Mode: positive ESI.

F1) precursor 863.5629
**Strong [>15%]** 603.4852 [C34H67O8+] 778.4626 [C39H71O13P+•] 803.5163
**Weak [<15%]** 524.4417 579.3327 719.4897 804.6071 805.5551 807.3821 828.5893 845.5722
C45H84O13P+; most likely C45H83O13P as [M+H]+. No structure assigned. A better scan would help confirm this. Observed at 1040 s.

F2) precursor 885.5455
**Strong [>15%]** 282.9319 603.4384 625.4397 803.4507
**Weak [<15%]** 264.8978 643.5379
Ion formula probably C45H83NaO13P+. A better scan would help confirm this. Observed at 1043 s.

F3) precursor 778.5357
**Strong [>15%]** 146.9820 [C2H5NaO4P+] 573.4886 [C37H65O4+] 595.4708 719.4628 [C39H69NaO8P+ (C3H9N lost)] 778.5371 [C42H78NNaO8P+ (precursor)]
Ion formula probably C42H78NNaO8P+. Observed at 1046 s.

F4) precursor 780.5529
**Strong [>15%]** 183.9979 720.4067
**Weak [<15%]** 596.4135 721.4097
Ion formula probably C44H79NO8P+. Much of the strong signal is not assigned to this ion. Observed at 1048 s.

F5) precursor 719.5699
**Strong [>15%]** 184.0157 [C7H7NO3P+] 595.4436 [C30H64N2O7P+] 701.5112
C39H80N2O7P+; most likely C39H79N2O7P as [M+H]+. No structure assigned. A better scan would help confirm this. Observed at 1051 s.

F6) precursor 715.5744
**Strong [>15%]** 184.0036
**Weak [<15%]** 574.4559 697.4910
Ion formula probably C40H80N2O6P+. A better scan would help confirm this. Observed at 1051 s.

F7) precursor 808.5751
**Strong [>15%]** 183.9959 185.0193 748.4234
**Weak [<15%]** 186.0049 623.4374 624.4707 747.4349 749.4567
The ion is C46H81NO8P+. What was isolated is the M+2 isotope of that ion. Observed at 1054 s.

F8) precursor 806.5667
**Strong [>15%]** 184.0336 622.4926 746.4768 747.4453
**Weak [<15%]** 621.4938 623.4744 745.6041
Ion formula probably C46H81NO8P+. A better scan would help confirm this. Much of the strong signal is not assigned to this ion. Observed at 1058 s.

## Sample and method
Instrument: LTQ Velos ETD
Method: LC-MS/MS lipidomics positive mode
Run type: pooled QC
Project: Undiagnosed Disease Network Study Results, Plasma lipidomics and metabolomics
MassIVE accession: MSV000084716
